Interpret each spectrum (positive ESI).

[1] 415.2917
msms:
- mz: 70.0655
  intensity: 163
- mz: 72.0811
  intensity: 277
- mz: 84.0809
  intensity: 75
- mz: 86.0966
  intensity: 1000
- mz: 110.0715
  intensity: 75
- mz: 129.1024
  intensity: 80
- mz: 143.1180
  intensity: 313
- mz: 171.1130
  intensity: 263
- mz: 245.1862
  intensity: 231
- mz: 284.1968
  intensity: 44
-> [M+H]+ of C20H38N4O5; a weak lead is CC(C)CC(NC(=O)C(CC(C)C)NC(=O)C(NC(=O)C(C)N)C(C)C)C(=O)O or something close to it. Class: Polypeptides. Confidence 0.51. Retention time: 3.0 min.
Fragment ions: 284.1968: C14H26N3O3+ | 245.1862: C12H25N2O3+ | 171.1130: C8H15N2O2+ | 143.1180: C7H15N2O+ | 110.0715: C5H8N3+ | 86.0966: C5H12N+ | 84.0809: C5H10N+ | 72.0811: C4H10N+ | 70.0655: C4H8N+

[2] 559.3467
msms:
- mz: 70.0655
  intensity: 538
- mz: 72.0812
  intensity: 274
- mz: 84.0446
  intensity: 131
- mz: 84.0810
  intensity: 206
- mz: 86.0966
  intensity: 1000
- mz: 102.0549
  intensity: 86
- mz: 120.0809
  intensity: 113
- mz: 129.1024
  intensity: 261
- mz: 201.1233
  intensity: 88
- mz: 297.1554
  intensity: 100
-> Likely formula C25H46N6O8 ([M+H]+, ion C25H47N6O8+). Confidence 0.89. Retention time: 3.0 min.
Fragment ions: 201.1233: C9H17N2O3+ | 120.0809: C8H10N+ | 102.0549: C4H8NO2+ | 86.0966: C5H12N+ | 84.0810: C5H10N+ | 84.0446: C4H6NO+ | 72.0812: C4H10N+ | 70.0655: C4H8N+

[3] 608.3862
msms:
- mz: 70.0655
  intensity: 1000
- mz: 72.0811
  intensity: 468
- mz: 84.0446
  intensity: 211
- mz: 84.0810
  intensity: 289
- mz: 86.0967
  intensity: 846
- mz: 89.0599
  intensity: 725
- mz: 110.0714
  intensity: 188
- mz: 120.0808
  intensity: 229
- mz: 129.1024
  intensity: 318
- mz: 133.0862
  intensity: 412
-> Best ion formula, uncertain: C26H58NO14+. Confidence 0.78. Retention time: 3.0 min.
Fragment ions: 133.0862: C6H13O3+ | 89.0599: C4H9O2+

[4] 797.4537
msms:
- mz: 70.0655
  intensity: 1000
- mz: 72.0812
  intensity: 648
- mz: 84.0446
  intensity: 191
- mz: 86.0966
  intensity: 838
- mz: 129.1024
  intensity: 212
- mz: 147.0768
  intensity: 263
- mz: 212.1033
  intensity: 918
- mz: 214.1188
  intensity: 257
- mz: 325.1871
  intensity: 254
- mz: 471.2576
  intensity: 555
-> Likely formula C35H60N10O11 ([M+H]+, ion C35H61N10O11+). Class: Polypeptides. Confidence 0.77. Retention time: 3.0 min.
Fragment ions: 214.1188: C9H16N3O3+ | 212.1033: C9H14N3O3+ | 147.0768: C5H11N2O3+ | 86.0966: C5H12N+ | 84.0446: C4H6NO+ | 72.0812: C4H10N+ | 70.0655: C4H8N+

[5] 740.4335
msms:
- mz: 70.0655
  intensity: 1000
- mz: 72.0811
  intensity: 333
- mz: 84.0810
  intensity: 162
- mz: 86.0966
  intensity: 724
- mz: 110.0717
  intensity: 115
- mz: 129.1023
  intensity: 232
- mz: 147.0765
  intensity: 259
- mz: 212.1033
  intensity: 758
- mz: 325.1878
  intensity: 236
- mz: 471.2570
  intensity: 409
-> By mass alone: 147.0765 C5H11N2O3+, 110.0717 C5H8N3+, 86.0966 C5H12N+, 84.0810 C5H10N+, 72.0811 C4H10N+, 70.0655 C4H8N+. Retention time: 3.0 min.

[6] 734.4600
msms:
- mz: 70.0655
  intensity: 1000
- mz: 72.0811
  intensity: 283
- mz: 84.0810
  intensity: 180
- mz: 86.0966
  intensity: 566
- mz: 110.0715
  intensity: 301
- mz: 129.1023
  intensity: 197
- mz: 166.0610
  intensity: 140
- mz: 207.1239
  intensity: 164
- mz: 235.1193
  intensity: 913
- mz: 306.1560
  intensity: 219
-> By mass alone: 110.0715 C5H8N3+, 86.0966 C5H12N+, 84.0810 C5H10N+, 72.0811 C4H10N+, 70.0655 C4H8N+. Retention time: 3.0 min.

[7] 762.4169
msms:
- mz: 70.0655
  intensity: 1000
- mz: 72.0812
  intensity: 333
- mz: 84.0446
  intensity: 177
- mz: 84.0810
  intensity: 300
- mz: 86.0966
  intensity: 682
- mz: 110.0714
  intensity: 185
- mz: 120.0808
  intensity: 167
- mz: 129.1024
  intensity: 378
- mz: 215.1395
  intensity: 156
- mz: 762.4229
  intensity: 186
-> By mass alone: 120.0808 C8H10N+, 110.0714 C5H8N3+, 86.0966 C5H12N+, 84.0810 C5H10N+, 84.0446 C4H6NO+, 72.0812 C4H10N+, 70.0655 C4H8N+. Retention time: 3.1 min.

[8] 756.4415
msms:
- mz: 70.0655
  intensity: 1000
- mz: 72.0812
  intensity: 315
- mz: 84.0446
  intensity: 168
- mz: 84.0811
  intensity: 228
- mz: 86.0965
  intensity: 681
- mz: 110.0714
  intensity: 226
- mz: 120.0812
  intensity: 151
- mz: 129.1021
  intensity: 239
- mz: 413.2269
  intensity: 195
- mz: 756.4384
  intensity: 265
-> Best ion formula, uncertain: C35H59N9NaO8+. This ion alone may not settle the call. Confidence 0.73. Retention time: 3.1 min.
Fragment ions: 756.4384: C35H59N9NaO8+ precursor | 120.0812: C8H10N+ | 110.0714: C5H8N3+ | 86.0965: C5H12N+ | 84.0811: C5H10N+ | 84.0446: C4H6NO+ | 72.0812: C4H10N+ | 70.0655: C4H8N+

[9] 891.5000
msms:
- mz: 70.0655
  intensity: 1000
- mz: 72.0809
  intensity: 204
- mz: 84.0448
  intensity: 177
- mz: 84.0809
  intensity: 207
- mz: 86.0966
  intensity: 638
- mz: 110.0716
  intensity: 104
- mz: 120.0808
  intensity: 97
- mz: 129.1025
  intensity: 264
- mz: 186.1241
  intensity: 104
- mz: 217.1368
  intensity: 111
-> By mass alone: 120.0808 C8H10N+, 110.0716 C5H8N3+, 86.0966 C5H12N+, 84.0809 C5H10N+, 84.0448 C4H6NO+, 72.0809 C4H10N+, 70.0655 C4H8N+. Retention time: 3.1 min.

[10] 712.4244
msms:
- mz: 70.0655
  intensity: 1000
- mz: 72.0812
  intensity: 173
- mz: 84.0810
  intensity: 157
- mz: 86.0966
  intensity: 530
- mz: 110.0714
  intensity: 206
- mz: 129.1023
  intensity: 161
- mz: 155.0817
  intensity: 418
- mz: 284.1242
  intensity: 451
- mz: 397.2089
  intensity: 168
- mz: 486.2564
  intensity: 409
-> Likely formula C33H57N7O10 ([M+H]+, ion C33H58N7O10+). Confidence 0.85. Retention time: 3.1 min.
Fragment ions: 486.2564: C21H36N5O8+ | 397.2089: C18H29N4O6+ | 284.1242: C12H18N3O5+ | 155.0817: C7H11N2O2+ | 110.0714: C5H8N3+ | 86.0966: C5H12N+ | 84.0810: C5H10N+ | 72.0812: C4H10N+ | 70.0655: C4H8N+

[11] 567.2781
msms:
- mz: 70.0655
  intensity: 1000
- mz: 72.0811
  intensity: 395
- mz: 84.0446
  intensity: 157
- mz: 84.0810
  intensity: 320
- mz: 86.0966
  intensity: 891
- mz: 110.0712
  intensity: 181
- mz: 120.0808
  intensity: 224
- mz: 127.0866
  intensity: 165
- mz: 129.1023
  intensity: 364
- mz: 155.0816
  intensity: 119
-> Best ion formula, uncertain: C28H40N4NaO7+. This ion alone may not settle the call. Confidence 0.60. Retention time: 3.1 min.
Fragment ions: 155.0816: C7H11N2O2+ | 127.0866: C6H11N2O+ | 120.0808: C8H10N+ | 110.0712: C5H8N3+ | 86.0966: C5H12N+ | 84.0810: C5H10N+ | 84.0446: C4H6NO+ | 72.0811: C4H10N+ | 70.0655: C4H8N+

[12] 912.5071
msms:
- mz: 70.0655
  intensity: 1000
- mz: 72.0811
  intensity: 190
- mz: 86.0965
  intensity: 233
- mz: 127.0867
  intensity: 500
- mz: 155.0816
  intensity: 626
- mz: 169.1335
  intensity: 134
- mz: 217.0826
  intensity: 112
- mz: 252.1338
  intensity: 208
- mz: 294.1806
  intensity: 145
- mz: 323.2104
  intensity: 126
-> By mass alone: 169.1335 C9H17N2O+, 155.0816 C7H11N2O2+, 127.0867 C6H11N2O+, 86.0965 C5H12N+, 72.0811 C4H10N+, 70.0655 C4H8N+. Retention time: 3.1 min.

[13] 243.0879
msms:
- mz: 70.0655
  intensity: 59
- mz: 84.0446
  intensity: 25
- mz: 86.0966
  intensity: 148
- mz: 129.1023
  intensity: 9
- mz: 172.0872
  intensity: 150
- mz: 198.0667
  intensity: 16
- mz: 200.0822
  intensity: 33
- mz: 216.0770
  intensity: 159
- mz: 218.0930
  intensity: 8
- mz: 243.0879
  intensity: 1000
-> [M+H]+ of C12H10N4O2, probably lumichrome, Cc1cc2nc3[nH]c(=O)[nH]c(=O)c3nc2cc1C. Class: Pteridines and derivatives. Confidence 0.85. Retention time: 3.1 min.
Fragment ions: 243.0879: C12H11N4O2+ precursor | 216.0770: C11H10N3O2+ loss of HCN | 200.0822: C11H10N3O+ loss of HNCO | 198.0667: C11H8N3O+ loss of CH3NO | 172.0872: C10H10N3+ loss of C2HNO2 | 84.0446: C4H6NO+
Chance of each structure for C12H10N4O2 [M+H]+: lumichrome, Cc1cc2nc3[nH]c(=O)[nH]c(=O)c3nc2cc1C, p=85% | none of these, p=15%

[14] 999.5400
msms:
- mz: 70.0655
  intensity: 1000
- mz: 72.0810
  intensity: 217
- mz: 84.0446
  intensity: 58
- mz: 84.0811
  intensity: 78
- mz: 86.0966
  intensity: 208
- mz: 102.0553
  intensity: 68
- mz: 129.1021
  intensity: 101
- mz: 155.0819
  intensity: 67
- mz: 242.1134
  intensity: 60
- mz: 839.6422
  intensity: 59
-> By mass alone: 155.0819 C7H11N2O2+, 102.0553 C4H8NO2+, 86.0966 C5H12N+, 84.0811 C5H10N+, 84.0446 C4H6NO+, 72.0810 C4H10N+, 70.0655 C4H8N+. Retention time: 3.2 min.

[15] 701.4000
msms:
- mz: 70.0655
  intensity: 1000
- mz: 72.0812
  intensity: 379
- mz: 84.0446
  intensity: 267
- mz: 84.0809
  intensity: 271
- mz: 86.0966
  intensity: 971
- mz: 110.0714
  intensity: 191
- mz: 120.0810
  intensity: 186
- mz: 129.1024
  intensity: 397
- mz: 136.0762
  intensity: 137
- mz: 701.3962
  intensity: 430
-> Best ion formula, uncertain: C34H53N8O8+. This ion alone may not settle the call. Confidence 0.70. Retention time: 3.2 min.
Fragment ions: 701.3962: C34H53N8O8+ precursor | 136.0762: C8H10NO+ | 120.0810: C8H10N+ | 110.0714: C5H8N3+ | 86.0966: C5H12N+ | 84.0809: C5H10N+ | 84.0446: C4H6NO+ | 72.0812: C4H10N+ | 70.0655: C4H8N+

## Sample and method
Sample origin: Mus musculus
Instrument: Q Exactive
Preparation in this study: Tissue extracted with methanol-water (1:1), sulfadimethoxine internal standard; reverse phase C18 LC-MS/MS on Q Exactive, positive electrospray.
Extract: methanol-water (1:1)
Method: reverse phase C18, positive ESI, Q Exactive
Project: ABX 3D Mouse Plates 1-16
